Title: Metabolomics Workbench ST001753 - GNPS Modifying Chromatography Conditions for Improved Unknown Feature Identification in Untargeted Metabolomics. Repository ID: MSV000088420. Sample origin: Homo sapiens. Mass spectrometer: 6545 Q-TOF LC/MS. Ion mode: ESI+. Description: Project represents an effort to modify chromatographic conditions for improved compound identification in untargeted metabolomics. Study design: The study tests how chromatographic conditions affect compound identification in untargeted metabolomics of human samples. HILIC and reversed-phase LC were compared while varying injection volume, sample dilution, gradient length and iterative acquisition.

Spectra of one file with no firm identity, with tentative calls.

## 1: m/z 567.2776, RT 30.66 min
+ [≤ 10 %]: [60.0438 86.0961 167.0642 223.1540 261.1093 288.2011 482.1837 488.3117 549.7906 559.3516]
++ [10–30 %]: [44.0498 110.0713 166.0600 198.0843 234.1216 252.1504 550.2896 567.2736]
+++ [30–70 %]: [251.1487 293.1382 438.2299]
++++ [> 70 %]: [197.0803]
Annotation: Small ions: 86.0961 C5H12N+, 60.0438 C2H6NO+, 44.0498 C2H6N+.

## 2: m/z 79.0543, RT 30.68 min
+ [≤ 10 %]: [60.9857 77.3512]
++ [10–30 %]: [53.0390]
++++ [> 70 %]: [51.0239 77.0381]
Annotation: Ion formula probably C6H7+. Estimated probability 0.84.
Peaks: m/z 51.0239 C4H3+ loss of C2H4 | m/z 53.0390 C4H5+ loss of C2H2

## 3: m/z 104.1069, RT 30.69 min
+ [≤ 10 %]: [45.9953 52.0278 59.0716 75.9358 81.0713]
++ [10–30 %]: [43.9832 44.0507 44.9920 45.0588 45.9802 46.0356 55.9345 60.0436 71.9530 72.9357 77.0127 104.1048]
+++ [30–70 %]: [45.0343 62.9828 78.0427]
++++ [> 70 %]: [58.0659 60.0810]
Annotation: Likely Choline, C[N+](C)(C)CCO (C5H14NO, [M]+). Estimated probability 0.82.
Ranked candidates for C5H14NO [M]+: 0.82 Choline, C[N+](C)(C)CCO | 0.18 none of these
Peaks: m/z 44.0507 C2H6N+ loss of C3H8O | m/z 45.0343 C2H5O+ loss of C3H9N | m/z 58.0659 C3H8N+ dimethyliminium | m/z 60.0436 C2H6NO+ loss of C3H8 | m/z 60.0810 C3H10N+ protonated trimethylamine

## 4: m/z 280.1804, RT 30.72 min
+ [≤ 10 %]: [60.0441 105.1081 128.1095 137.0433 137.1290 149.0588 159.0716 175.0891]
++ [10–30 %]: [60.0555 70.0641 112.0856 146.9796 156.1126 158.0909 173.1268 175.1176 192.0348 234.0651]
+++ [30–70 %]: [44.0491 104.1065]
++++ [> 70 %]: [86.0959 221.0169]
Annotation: Small ions: 104.1065 C5H14NO+, 86.0959 C5H12N+, 70.0641 C4H8N+, 60.0441 C2H6NO+, 44.0491 C2H6N+. Possible markers: 104.1065 (choline), 86.0959 (leucine or isoleucine immonium), 70.0641 (proline immonium).

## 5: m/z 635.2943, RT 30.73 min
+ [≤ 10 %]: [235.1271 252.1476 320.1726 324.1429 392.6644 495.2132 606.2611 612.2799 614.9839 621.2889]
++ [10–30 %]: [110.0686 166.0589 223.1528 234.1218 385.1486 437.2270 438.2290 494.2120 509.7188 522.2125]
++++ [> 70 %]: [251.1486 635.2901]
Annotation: Ion formula probably C31H39N8O7+. Estimated probability 0.67.
Peaks: m/z 223.1528 C10H23O5+ | m/z 252.1476 C16H18N3+ | m/z 494.2120 C24H28N7O5+ loss of C7H11NO2 | m/z 606.2611 C30H36N7O7+ loss of CH3N | m/z 635.2901 C31H39N8O7+ (precursor)

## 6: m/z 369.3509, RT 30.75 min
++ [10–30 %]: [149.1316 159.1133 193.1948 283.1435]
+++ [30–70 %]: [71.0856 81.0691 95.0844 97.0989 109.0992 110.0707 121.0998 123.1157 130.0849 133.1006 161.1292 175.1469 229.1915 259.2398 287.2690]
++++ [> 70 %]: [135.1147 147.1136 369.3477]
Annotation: Small ions: 133.1006 C10H13+, 71.0856 C5H11+.

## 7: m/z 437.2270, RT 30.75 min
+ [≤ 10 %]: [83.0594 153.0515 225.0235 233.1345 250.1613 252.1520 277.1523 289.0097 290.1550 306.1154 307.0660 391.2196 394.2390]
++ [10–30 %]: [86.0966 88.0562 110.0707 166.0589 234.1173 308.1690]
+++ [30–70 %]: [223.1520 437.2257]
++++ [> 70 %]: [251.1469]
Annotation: Small ions: 86.0966 C5H12N+. Possible markers: 86.0966 (leucine or isoleucine immonium).

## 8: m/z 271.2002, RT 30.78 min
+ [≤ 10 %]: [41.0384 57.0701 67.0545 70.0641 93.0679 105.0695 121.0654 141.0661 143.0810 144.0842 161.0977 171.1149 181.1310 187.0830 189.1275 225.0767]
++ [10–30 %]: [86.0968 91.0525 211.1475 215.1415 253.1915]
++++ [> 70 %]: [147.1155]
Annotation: Ranked ion formulas (unconfirmed): C14H27N2O3+ (score 0.73, explains 60%). Top candidate: [M+H]+ of C14H26N2O3. If C14H27N2O3+: fragment formulas: 253.1915 C14H25N2O2+, 189.1275 C13H17O+, 147.1155 C11H15+, 143.0810 C6H11N2O2+, 141.0661 C6H9N2O2+, 121.0654 C8H9O+, 105.0695 C8H9+, 86.0968 C5H12N+, 70.0641 C4H8N+, 67.0545 C5H7+, 57.0701 C4H9+, 41.0384 C3H5+.
